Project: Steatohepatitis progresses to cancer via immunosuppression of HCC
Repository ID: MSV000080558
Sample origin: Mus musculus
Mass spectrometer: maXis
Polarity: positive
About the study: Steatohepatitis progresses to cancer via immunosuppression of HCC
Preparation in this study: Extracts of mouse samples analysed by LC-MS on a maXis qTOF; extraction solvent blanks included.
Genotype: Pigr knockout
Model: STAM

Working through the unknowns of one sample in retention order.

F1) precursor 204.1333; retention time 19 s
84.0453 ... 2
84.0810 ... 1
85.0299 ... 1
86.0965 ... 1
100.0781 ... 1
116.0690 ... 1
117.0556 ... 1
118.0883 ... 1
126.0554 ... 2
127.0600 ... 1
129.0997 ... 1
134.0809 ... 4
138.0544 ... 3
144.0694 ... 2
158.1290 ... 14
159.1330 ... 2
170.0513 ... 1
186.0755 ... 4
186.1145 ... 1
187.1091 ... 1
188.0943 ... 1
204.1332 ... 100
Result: Neutral losses: CH2O2 to 158.1290. Best ion formula, uncertain: C8H18N3O3+. (p = 0.66)

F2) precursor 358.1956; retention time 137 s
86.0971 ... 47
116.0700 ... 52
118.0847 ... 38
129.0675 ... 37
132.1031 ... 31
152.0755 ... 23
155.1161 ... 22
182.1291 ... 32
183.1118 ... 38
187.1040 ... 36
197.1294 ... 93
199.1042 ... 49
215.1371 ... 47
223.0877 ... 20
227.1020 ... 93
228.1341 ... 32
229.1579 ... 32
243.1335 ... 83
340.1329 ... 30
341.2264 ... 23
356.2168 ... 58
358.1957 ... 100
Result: Neutral losses: C8H13NO5 to 155.1161. Best ion formula, uncertain: C16H28N3O6+. (p = 0.68).
Candidates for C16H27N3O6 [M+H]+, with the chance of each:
Glu-Ile-Pro, CCC(C)C(NC(=O)C(N)CCC(=O)O)C(=O)N1CCCC1C(=O)O 0.07
CCC(C)C(NC(=O)CCC(N)C(=O)N1CCCC1C(=O)O)C(=O)O (in silico) 0.04
other 0.89

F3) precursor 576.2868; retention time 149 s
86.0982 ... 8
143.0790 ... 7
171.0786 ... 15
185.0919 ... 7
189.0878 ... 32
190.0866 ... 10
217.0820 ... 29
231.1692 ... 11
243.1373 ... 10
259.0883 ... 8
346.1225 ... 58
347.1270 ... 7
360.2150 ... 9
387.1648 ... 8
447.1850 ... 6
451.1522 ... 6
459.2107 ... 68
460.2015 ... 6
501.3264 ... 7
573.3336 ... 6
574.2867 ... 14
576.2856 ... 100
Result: C24H42N5O11+; most likely C24H41N5O11 as [M+H]+. No structure assigned. A better scan would help confirm this. (p = 0.78)

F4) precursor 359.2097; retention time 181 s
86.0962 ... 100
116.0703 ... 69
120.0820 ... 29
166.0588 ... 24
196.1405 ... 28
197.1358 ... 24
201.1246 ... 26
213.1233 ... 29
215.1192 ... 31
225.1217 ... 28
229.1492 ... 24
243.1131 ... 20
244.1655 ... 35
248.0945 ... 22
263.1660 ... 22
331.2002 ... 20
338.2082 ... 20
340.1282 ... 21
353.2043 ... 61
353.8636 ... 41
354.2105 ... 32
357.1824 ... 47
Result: Small ions: 116.0703 C5H10NO2+, 86.0962 C5H12N+. Formula: undetermined. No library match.

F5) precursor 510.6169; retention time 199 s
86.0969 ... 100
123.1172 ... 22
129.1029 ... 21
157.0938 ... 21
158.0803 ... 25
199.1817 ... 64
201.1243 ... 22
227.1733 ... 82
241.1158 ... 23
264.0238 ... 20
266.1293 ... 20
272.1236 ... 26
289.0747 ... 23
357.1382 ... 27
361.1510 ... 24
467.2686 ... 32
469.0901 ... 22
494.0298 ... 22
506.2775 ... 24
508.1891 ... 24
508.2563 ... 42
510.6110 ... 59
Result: Small ions: 129.1029 C6H13N2O+, 123.1172 C9H15+, 86.0969 C5H12N+. Formula: undetermined. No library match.

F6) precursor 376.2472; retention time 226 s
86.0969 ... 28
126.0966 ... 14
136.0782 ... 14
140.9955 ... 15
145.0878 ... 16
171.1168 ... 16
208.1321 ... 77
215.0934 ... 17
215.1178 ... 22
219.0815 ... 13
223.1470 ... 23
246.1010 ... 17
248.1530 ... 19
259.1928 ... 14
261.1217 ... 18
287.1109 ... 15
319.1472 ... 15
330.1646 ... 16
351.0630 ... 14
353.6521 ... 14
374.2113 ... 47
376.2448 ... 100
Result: Small ions: 171.1168 C13H15+, 86.0969 C5H12N+. Formula: undetermined. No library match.

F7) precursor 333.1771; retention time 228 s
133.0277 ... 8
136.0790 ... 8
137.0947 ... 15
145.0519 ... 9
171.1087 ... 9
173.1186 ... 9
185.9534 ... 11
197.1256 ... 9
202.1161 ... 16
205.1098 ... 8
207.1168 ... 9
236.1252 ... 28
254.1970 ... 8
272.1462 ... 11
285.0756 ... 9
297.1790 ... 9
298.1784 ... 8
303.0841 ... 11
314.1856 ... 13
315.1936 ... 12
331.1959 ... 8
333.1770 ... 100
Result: Best ion formula, uncertain: C16H26N2NaO4+. A better scan would help confirm this.

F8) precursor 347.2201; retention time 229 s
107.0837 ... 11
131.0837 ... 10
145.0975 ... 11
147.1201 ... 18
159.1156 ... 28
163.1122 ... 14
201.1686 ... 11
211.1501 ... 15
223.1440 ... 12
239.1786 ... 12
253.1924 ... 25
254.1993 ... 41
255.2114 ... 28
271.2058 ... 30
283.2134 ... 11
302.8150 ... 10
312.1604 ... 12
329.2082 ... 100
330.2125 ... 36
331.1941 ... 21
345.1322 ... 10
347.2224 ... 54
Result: Best ion formula, uncertain: C21H31O4+. A better scan would help confirm this.

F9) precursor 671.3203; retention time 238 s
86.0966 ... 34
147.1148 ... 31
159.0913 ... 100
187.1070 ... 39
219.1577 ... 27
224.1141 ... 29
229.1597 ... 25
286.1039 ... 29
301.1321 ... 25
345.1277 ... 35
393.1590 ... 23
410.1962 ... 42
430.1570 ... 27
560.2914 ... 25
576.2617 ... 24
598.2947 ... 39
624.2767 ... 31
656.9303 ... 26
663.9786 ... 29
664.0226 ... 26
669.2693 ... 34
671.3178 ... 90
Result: Small ions: 159.0913 C10H11N2+, 86.0966 C5H12N+. Formula: undetermined. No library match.

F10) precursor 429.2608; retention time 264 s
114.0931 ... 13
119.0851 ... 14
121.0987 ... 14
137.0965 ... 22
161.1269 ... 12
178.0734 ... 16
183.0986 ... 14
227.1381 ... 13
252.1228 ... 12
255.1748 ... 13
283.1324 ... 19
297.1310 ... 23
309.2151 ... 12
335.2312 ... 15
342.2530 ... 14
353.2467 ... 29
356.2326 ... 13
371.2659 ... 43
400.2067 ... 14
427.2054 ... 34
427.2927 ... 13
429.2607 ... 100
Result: Small ions: 119.0851 C9H11+. Formula: undetermined. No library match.

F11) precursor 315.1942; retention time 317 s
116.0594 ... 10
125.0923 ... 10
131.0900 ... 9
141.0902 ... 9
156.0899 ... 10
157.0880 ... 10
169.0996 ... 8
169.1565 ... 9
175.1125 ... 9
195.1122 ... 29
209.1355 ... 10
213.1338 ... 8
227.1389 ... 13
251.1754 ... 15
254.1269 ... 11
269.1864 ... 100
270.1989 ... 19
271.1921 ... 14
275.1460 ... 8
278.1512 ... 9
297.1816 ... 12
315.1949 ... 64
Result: Composition C20H27O3+; not identified further.

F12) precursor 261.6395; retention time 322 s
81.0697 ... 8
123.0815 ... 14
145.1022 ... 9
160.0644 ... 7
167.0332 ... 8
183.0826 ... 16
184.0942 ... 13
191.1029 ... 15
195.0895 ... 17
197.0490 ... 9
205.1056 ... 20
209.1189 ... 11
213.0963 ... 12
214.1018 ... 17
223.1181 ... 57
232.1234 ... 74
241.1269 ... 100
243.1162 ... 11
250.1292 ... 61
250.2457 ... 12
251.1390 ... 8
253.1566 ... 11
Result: Formula: undetermined. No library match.

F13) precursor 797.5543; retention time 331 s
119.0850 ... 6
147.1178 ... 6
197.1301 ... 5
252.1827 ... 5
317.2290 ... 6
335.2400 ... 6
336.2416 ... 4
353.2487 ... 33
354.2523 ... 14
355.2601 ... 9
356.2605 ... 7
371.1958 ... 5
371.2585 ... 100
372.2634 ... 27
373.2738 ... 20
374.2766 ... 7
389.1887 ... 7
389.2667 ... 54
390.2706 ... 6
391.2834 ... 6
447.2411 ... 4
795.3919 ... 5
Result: Small ions: 147.1178 C11H15+, 119.0850 C9H11+. Formula: undetermined. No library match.

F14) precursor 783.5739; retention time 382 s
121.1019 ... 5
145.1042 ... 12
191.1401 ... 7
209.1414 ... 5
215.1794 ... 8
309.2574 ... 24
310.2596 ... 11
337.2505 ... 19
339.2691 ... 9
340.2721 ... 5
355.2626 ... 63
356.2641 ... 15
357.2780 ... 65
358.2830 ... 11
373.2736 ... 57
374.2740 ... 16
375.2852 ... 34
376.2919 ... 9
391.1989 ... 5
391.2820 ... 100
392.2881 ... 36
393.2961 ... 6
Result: Best ion formula, uncertain: C48H79O8+. This spectrum alone may not be enough to confirm it.

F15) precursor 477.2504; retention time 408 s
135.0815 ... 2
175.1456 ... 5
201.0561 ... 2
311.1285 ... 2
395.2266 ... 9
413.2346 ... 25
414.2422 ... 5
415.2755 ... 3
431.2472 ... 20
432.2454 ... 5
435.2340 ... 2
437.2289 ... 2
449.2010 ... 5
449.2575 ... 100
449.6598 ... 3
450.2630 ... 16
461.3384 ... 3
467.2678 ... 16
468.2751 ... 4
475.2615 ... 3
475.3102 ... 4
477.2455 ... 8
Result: Neutral losses: CO to 449.2575, CH2O2 to 431.2472, CH2O2 + H2O to 413.2346. Ranked ion formulas (unconfirmed): C25H38N2O5P+, score 0.39. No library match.

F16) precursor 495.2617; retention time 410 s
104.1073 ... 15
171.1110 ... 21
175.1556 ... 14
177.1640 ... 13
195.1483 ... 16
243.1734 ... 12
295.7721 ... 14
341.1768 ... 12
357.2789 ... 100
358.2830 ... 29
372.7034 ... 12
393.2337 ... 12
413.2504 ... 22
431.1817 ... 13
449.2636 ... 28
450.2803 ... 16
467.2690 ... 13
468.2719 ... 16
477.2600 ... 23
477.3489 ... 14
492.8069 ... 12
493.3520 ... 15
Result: Neutral losses: CO to 467.2690. Small ions: 104.1073 C5H14NO+. Formula: undetermined. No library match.

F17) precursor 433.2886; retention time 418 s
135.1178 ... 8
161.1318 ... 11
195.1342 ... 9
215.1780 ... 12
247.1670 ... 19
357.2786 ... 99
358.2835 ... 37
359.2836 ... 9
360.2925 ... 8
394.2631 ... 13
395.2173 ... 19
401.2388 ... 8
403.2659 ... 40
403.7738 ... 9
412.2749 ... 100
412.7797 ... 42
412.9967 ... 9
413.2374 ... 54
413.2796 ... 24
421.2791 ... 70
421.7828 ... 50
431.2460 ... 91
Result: Small ions: 135.1178 C10H15+. Formula: undetermined. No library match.

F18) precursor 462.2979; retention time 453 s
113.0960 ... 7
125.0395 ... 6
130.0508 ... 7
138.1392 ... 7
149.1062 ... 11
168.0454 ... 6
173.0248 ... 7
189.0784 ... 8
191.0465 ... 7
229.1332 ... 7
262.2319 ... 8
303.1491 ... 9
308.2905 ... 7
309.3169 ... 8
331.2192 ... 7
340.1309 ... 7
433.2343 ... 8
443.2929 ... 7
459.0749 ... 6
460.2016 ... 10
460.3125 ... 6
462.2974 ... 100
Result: Best ion formula, uncertain: C23H45NO6P+. A better scan would help confirm this.

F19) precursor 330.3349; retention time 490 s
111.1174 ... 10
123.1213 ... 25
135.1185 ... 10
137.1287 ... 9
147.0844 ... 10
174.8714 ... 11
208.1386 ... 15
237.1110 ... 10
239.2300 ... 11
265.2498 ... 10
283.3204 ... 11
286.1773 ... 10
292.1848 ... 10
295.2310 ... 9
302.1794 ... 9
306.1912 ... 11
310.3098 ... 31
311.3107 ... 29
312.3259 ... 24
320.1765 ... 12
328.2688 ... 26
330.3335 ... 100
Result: Neutral losses: H2O to 312.3259. Small ions: 111.1174 C8H15+. Formula: undetermined. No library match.

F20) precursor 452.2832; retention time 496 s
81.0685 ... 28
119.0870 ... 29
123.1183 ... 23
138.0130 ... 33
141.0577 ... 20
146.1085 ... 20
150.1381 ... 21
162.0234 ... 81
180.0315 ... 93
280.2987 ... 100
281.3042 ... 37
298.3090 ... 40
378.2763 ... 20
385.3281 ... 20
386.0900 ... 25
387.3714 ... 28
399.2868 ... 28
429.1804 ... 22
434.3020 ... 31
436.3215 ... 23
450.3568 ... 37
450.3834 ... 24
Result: Best ion formula, uncertain: C25H42NO4S+. A better scan would help confirm this.

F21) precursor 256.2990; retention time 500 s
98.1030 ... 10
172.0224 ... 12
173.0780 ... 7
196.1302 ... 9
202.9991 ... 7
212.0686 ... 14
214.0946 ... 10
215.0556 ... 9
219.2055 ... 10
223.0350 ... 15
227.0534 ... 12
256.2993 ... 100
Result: Best ion formula, uncertain: C17H38N+.

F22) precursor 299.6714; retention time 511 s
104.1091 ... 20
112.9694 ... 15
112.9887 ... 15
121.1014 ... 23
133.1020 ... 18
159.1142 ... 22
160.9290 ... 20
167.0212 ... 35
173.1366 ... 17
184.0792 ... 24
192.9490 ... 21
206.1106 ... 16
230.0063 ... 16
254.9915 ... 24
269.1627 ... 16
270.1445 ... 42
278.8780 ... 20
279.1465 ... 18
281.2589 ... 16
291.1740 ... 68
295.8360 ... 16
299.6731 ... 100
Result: Formula: undetermined. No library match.
